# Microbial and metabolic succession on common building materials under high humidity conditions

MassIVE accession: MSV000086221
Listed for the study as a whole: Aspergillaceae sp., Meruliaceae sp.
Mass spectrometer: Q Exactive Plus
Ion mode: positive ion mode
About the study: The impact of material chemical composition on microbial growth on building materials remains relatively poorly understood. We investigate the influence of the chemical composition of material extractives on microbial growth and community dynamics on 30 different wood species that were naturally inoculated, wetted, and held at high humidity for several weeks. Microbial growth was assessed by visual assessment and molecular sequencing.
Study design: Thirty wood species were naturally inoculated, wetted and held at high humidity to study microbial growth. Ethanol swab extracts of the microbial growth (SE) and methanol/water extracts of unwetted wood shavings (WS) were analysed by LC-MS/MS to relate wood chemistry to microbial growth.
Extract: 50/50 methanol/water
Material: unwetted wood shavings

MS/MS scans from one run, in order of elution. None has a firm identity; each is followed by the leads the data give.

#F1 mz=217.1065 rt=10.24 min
217.1051 [999] precursor
155.0700 [833] C8H11O3+ (loss of C2H6O2)
173.0808 [786] C8H13O4+ (loss of C2H4O)
111.0438 [423] C6H7O2+
83.0489 [180] C5H7O+
69.0697 [127] C5H9+
163.1475 [65]
101.0596 [64] C5H9O2+
111.1165 [47] C8H15+
199.0967 [46] C10H15O4+ (loss of H2O)
174.0851 [46]
95.0852 [39] C7H11+
81.0699 [33]
199.1684 [32]
85.0646 [32]
67.0541 [31]
107.0855 [29]
55.0545 [29]
97.0644 [28]
210.2381 [27]
189.9778 [26]
214.8611 [25]
What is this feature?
[M+H]+ of C10H16O5; a weak lead is Lactone G (AA-DEG), O=C1CCCCC(=O)OCCOCCO1 or something close to it. Confidence 0.66.
Possible structures (probability): Lactone G (AA-DEG), O=C1CCCCC(=O)OCCOCCO1 as [M+H]+ 0.47 | bis(2-hydroxyethyl) hexanedioate, O=C(CCCCC(=O)OCCO)OCCO as [M+H-H2O]+ 0.07 | 6-[2-(2-hydroxyethoxy)ethoxy]-6-oxohexanoic acid, O=C(O)CCCCC(=O)OCCOCCO as [M+H-H2O]+ 0.06 | not listed 0.40

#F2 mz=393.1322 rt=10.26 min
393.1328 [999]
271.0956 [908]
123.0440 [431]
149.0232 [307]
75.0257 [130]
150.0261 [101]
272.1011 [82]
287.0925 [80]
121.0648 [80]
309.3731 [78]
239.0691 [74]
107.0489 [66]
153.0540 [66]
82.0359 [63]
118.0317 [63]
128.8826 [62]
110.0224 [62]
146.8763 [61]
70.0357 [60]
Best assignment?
Ranked ion formulas (unconfirmed): C15H25N2O8S+ (80% of fragment height). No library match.

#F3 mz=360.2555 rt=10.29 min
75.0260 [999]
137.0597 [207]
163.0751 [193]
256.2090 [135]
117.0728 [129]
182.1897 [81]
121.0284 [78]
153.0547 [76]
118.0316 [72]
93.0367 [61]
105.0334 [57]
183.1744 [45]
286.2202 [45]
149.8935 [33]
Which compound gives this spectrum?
Ranked ion formulas (unconfirmed): C19H38NO3S+ (93% of fragment height). The first would be C19H37NO3S as [M+H]+. Under C19H38NO3S+: main product ions: 286.2202 C16H32NOS+, 256.2090 C15H30NS+, 183.1744 C12H23O+, 182.1897 C12H24N+, 163.0751 C10H11O2+, 153.0547 C8H9O3+, 137.0597 C8H9O2+, 121.0284 C7H5O2+, 118.0316 C4H8NOS+, 117.0728 C6H13S+, 105.0334 C7H5O+, 93.0367 C3H9OS+, 75.0260 C3H7S+. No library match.

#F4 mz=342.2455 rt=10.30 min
75.0259 [999] C3H7S+
301.1389 [265]
137.0592 [150] C8H9O2+
117.0727 [87] C6H13S+
153.0542 [80]
105.0334 [66] C7H5O+
123.0445 [65] C7H7O2+
167.0693 [58]
256.2099 [50] C15H30NS+ (loss of C4H6O2)
296.0547 [49]
93.0363 [47] C3H9OS+
121.0642 [47] C8H9O+
192.1196 [43]
163.0750 [41] C10H11O2+
76.0289 [39]
98.9343 [39]
131.1722 [38]
65.0427 [33]
64.0050 [33]
Annotation?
Tentative composition C19H36NO2S+. A better scan would help confirm this. Confidence 0.77.

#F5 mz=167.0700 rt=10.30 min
167.0700 [999] precursor
107.0490 [453] C7H7O+ (loss of C2H4O2)
79.0540 [219] C6H7+ (loss of C3H4O3)
73.0646 [202]
149.0598 [136] C9H9O2+ (loss of H2O)
152.0467 [115] C8H8O3+•
124.0515 [111] C7H8O2+•
84.9594 [89]
59.0490 [78] C3H7O+
134.0354 [76] C8H6O2+•
139.0747 [73] C8H11O2+ (loss of CO)
111.0203 [66]
89.0593 [34]
125.0597 [33] C7H9O2+ (loss of C2H2O)
108.0523 [28]
107.0855 [26]
142.9663 [26]
151.0959 [24]
81.0694 [23] C6H9+ (loss of C3H2O3)
121.0646 [21] C8H9O+ (loss of CH2O2)
137.0604 [21] C8H9O2+ (loss of CH2O)
109.0642 [20] C7H9O+ (loss of C2H2O2)
108.9616 [19]
93.0694 [17]
98.9780 [16]
109.1012 [16]
85.9454 [15]
95.0856 [15]
What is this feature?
Composition C9H11O3+; not identified further. A better scan would help confirm this. Confidence 0.96.

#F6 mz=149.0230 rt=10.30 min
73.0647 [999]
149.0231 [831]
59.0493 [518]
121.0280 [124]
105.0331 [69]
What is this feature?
Composition C8H5O3+; not identified further. Possibly formed in the source. Some main peaks are unassigned, so the spectrum may be mixed.

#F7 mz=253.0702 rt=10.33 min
253.0689 [999] precursor
221.0803 [446]
238.0462 [370] C11H10O6+•
220.0365 [298] C11H8O5+•
206.0574 [217] C11H10O4+•
223.0236 [193] C10H7O6+ (loss of C2H6)
179.0360 [156]
137.0596 [146] C8H9O2+
237.0746 [138]
189.0493 [136]
188.0409 [129]
180.0437 [70]
205.0132 [65]
226.0625 [62]
154.0629 [59] C8H10O3+•
189.1644 [53]
172.0264 [53]
161.1310 [45]
107.0854 [41] C8H11+
174.0307 [40]
101.0596 [37] C5H9O2+
105.0695 [37] C8H9+
81.0693 [34] C6H9+
58.9617 [32]
80.1070 [29]
59.9193 [27]
Annotation?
Tentative composition C12H13O6+. Confidence 0.67.
Possible structures for C12H12O6 [M+H]+ (probability): 4,6,7-trimethoxy-1-benzofuran-2-carboxylic acid, COc1cc(OC)c2cc(C(=O)O)oc2c1OC 0.05 | 8-hydroxy-5,6,7-trimethoxychromen-2-one, COc1c(OC)c(O)c2oc(=O)ccc2c1OC 0.04 | 5,7-dihydroxy-6,8-dimethoxy-2-methylchromen-4-one, COc1c(O)c(OC)c2oc(C)cc(=O)c2c1O 0.03 | not listed 0.88

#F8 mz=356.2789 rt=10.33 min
161.0957 [999] C11H13O+
249.1844 [968]
269.0806 [490]
177.0908 [467] C11H13O2+
176.1195 [371] C12H16O+•
88.0755 [232]
209.0808 [228]
118.0776 [149] C9H10+•
137.0596 [66] C8H9O2+
293.1782 [51]
177.0565 [45]
179.1189 [42]
159.0797 [40]
191.0358 [39]
133.1008 [37]
175.1125 [37]
270.0872 [36]
116.1366 [31]
Which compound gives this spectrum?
Tentative composition C20H38NO4+. Confidence 0.78.
